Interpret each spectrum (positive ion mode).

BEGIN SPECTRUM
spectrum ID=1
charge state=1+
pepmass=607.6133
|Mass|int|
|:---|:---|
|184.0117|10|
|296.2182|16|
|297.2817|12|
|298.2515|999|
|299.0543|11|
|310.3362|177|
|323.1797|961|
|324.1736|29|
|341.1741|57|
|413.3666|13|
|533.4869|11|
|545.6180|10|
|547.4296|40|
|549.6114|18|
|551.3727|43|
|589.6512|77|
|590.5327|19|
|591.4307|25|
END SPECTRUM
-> Ranked ion formulas (unconfirmed): C39H79N2O2+, score 0.54. Top candidate: [M+H]+ of C39H78N2O2. Elutes at 30.8 min.

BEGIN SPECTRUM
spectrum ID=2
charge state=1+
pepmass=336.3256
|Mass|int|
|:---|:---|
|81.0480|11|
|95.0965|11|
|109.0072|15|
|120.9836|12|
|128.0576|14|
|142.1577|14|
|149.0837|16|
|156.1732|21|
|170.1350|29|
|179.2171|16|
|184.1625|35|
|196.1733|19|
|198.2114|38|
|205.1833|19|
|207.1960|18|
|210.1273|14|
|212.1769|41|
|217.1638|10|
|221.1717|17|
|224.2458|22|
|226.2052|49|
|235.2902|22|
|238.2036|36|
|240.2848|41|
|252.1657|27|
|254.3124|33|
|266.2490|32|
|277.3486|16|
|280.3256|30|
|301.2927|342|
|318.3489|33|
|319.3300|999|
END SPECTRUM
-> Ion formula C22H42NO+; adduct and structure open. This scan alone may not settle the call. Some main peaks are unassigned, so the spectrum may be mixed. Elutes at 31.8 min.

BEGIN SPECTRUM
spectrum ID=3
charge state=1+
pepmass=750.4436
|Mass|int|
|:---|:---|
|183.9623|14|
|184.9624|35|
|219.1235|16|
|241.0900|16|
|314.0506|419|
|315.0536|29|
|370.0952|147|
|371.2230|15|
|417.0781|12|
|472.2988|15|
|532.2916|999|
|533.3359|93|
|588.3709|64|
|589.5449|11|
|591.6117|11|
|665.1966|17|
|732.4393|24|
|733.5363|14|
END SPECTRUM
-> C44H61N3NaO6+; most likely C44H61N3O6 as [M+Na]+. No structure assigned. This scan alone may not settle the call. Estimated probability 0.80. Elutes at 32.0 min.
Candidates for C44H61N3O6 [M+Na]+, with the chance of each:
  CC(C)(C)c1cc(Cn2c(=O)n(Cc3cc(C(C)(C)C)c(O)c(C(C)(C)C)c3)c(=O)n(Cc3cc(C(C)(C)C)c(O)c(C(C)(C)C)c3)c2=O)ccc1O (0.17)
  not listed (0.83)
Assigned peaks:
  m/z 314.0506 C13H11N2NaO6+•
  m/z 532.2916 C33H39N3NaO2+

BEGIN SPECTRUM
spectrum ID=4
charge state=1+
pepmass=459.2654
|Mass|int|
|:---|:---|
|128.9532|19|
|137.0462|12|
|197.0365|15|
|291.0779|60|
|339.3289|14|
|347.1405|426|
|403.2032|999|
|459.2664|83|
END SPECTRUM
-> Ion formula probably C27H40O4P+. Estimated probability 0.54. Elutes at 31.8 min.
Assigned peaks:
  m/z 291.0779 C15H16O4P+
  m/z 347.1405 C19H24O4P+
  m/z 403.2032 C23H32O4P+ (loss of C4H8)
  m/z 459.2664 C27H40O4P+ precursor

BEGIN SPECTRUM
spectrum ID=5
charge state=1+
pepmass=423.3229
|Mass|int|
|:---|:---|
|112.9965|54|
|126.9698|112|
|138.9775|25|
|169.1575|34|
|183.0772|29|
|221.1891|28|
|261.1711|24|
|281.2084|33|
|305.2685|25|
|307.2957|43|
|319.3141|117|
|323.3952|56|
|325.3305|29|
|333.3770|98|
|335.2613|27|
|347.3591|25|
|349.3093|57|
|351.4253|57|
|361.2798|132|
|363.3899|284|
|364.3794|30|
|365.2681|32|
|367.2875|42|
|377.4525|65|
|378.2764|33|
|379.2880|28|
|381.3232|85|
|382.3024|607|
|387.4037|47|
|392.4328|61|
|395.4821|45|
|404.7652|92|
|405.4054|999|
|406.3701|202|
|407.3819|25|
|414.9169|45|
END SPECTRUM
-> Ion formula probably C27H44NaO2+. This ion alone may not settle the call. Some main peaks are unassigned, so the spectrum may be mixed. Elutes at 31.3 min.

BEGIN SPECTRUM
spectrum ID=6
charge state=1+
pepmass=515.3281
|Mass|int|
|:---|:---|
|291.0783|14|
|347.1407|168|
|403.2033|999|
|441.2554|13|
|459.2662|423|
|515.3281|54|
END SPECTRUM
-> C31H48O4P+; most likely C31H47O4P as [M+H]+. No structure assigned. Estimated probability 0.85. Elutes at 31.4 min.
Assigned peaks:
  m/z 347.1407 C19H24O4P+
  m/z 403.2033 C23H32O4P+
  m/z 459.2662 C27H40O4P+ (loss of C4H8)
  m/z 515.3281 C31H48O4P+ precursor

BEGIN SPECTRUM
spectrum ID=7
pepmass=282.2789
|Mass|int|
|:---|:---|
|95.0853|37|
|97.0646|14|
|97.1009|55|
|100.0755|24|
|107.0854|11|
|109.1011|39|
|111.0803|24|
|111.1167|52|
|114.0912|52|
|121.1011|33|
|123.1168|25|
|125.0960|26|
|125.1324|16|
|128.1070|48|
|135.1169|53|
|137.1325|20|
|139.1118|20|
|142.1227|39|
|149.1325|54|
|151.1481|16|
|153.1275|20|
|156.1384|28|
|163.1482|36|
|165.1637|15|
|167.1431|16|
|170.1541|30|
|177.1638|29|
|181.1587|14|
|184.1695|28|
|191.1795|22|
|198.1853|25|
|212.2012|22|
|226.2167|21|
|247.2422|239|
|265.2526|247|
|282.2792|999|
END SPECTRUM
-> A weak lead: FA 18:1 amide, C18H35NO, [M+H]+. Estimated probability 0.58. Elutes at 30.6 min.
Assigned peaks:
  m/z 95.0853 C7H11+
  m/z 97.0646 C6H9O+
  m/z 97.1009 C7H13+
  m/z 100.0755 C5H10NO+
  m/z 107.0854 C8H11+
  m/z 109.1011 C8H13+
  m/z 111.0803 C7H11O+
  m/z 111.1167 C8H15+
  m/z 114.0912 C6H12NO+
  m/z 121.1011 C9H13+
  m/z 123.1168 C9H15+
  m/z 125.0960 C8H13O+
  m/z 125.1324 C9H17+
  m/z 128.1070 C7H14NO+
  m/z 135.1169 C10H15+
  m/z 137.1325 C10H17+
  m/z 139.1118 C9H15O+
  m/z 142.1227 C8H16NO+
  m/z 149.1325 C11H17+
  m/z 151.1481 C11H19+
  m/z 153.1275 C10H17O+
  m/z 156.1384 C9H18NO+
  m/z 165.1637 C12H21+
  m/z 167.1431 C11H19O+
  m/z 170.1541 C10H20NO+
  m/z 181.1587 C12H21O+
  m/z 184.1695 C11H22NO+ (loss of C7H14)
  m/z 198.1853 C12H24NO+ (loss of C6H12)
  m/z 212.2012 C13H26NO+ (loss of C5H10)
  m/z 226.2167 C14H28NO+ (loss of C4H8)
  m/z 247.2422 C18H31+ (loss of H2O + NH3)
  m/z 265.2526 C18H33O+ (loss of NH3)
  m/z 282.2792 C18H36NO+ precursor

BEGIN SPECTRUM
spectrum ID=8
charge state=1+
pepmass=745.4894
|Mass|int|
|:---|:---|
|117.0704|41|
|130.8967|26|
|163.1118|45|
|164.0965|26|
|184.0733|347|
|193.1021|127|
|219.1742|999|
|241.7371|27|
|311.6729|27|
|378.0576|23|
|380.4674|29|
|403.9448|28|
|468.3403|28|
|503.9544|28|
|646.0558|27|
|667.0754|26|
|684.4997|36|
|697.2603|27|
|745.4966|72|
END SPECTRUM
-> Ranked ion formulas (unconfirmed): C42H70N2O7P+, score 0.09. Elutes at 32.0 min.

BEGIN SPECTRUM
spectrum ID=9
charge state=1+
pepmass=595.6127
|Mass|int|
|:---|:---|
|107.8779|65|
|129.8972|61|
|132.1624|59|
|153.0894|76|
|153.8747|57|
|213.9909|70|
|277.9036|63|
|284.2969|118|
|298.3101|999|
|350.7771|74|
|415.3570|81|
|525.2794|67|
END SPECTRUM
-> Ion formula probably C38H79N2O2+. This scan alone may not settle the call. Estimated probability 0.89. Elutes at 30.9 min.
Assigned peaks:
  m/z 298.3101 C19H40NO+

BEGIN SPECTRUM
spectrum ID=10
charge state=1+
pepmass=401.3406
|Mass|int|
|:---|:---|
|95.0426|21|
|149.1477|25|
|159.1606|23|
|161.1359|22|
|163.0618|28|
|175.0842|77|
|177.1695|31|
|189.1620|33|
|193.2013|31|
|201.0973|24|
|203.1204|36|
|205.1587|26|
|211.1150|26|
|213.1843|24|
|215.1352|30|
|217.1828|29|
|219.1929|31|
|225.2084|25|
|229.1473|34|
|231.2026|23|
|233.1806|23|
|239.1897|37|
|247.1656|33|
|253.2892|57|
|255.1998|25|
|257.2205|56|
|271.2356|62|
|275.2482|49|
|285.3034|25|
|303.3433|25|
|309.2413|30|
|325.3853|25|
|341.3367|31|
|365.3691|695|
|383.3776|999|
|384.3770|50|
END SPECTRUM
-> Ion formula C27H45O2+; adduct and structure open. This scan alone may not settle the call. Some main peaks are unassigned, so the spectrum may be mixed. Elutes at 31.2 min.

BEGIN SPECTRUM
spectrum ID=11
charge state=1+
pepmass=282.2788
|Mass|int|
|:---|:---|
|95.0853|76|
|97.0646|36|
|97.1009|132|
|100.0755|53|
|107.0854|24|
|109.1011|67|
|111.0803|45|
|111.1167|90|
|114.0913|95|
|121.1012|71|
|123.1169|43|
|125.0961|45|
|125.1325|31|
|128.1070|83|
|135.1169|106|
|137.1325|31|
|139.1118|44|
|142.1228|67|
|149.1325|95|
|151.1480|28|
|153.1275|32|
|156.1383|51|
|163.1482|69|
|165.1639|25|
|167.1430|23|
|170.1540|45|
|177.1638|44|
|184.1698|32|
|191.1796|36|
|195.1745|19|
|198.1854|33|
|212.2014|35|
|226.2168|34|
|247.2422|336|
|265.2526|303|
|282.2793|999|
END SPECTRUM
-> A weak lead: FA 18:1 amide, C18H35NO, [M+H]+. Estimated probability 0.61. Elutes at 31.7 min.
Assigned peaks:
  m/z 95.0853 C7H11+
  m/z 97.0646 C6H9O+
  m/z 97.1009 C7H13+
  m/z 100.0755 C5H10NO+
  m/z 107.0854 C8H11+
  m/z 109.1011 C8H13+
  m/z 111.0803 C7H11O+
  m/z 111.1167 C8H15+
  m/z 114.0913 C6H12NO+
  m/z 121.1012 C9H13+
  m/z 123.1169 C9H15+
  m/z 125.0961 C8H13O+
  m/z 125.1325 C9H17+
  m/z 128.1070 C7H14NO+
  m/z 135.1169 C10H15+
  m/z 137.1325 C10H17+
  m/z 139.1118 C9H15O+
  m/z 142.1228 C8H16NO+
  m/z 149.1325 C11H17+
  m/z 151.1480 C11H19+
  m/z 153.1275 C10H17O+
  m/z 156.1383 C9H18NO+
  m/z 165.1639 C12H21+
  m/z 167.1430 C11H19O+
  m/z 170.1540 C10H20NO+
  m/z 184.1698 C11H22NO+ (loss of C7H14)
  m/z 195.1745 C13H23O+ (loss of C5H13N)
  m/z 198.1854 C12H24NO+ (loss of C6H12)
  m/z 212.2014 C13H26NO+ (loss of C5H10)
  m/z 226.2168 C14H28NO+ (loss of C4H8)
  m/z 247.2422 C18H31+ (loss of H2O + NH3)
  m/z 265.2526 C18H33O+ (loss of NH3)
  m/z 282.2793 C18H36NO+ precursor

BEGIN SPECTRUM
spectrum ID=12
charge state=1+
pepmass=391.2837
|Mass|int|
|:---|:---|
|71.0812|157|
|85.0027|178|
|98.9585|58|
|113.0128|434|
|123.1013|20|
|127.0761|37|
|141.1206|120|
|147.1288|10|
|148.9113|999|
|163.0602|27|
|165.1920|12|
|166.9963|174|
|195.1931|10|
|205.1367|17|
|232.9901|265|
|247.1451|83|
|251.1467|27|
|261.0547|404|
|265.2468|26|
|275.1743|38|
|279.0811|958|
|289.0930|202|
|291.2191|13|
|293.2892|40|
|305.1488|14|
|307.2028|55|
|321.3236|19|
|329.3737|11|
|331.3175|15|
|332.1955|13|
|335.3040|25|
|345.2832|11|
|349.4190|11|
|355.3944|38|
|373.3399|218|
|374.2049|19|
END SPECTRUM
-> Ion formula probably C24H39O4+. Some main peaks are unassigned, so the spectrum may be mixed. Elutes at 32.0 min.

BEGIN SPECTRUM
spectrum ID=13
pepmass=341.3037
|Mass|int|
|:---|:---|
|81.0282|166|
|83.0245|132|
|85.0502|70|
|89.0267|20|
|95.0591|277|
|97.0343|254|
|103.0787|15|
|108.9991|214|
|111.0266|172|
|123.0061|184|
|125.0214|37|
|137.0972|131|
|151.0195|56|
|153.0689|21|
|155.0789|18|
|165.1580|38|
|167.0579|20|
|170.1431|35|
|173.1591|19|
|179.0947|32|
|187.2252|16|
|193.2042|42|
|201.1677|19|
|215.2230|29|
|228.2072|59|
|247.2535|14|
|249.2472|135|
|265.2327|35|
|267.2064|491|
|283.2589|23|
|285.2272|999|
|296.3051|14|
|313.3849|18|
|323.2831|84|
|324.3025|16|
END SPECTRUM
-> Ion formula probably C21H41O3+. This scan alone may not settle the call. Elutes at 30.6 min.

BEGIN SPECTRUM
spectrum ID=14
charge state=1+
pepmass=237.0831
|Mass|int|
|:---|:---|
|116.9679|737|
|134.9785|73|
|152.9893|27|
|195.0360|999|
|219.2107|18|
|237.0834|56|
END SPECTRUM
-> Likely calcium adduct ion: CaC8H21O3S+. Estimated probability 0.93. Elutes at 31.6 min.

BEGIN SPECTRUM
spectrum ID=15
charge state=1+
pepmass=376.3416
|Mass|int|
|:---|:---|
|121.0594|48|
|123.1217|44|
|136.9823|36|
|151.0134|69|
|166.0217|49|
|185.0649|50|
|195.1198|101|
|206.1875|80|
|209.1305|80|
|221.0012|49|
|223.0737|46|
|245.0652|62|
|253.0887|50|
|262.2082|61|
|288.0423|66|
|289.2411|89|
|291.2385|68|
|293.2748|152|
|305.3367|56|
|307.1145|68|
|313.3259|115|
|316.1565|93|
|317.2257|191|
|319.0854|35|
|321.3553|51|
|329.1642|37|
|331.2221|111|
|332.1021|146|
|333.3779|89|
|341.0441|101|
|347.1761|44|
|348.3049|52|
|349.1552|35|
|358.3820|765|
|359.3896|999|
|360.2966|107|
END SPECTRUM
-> Ion formula probably C21H46NO4+. This scan alone may not settle the call. Elutes at 30.7 min.

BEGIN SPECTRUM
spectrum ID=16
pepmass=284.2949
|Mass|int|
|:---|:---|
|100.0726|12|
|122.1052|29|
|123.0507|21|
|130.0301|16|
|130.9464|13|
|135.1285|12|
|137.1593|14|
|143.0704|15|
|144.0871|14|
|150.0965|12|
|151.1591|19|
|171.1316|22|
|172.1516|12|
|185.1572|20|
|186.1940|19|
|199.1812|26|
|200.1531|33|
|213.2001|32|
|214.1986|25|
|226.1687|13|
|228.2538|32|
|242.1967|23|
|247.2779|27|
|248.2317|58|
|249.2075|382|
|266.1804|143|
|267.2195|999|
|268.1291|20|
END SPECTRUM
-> Ion formula probably C18H38NO+. Elutes at 31.6 min.

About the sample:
Organism: Homo sapiens
MS platform: LTQ Orbitrap Velos
Treatment: MERS-CoV expressing RFP infection
Time: 18 hours
Material: Calu-3 2B4 cells
Method: lipidomics, positive mode
Dataset: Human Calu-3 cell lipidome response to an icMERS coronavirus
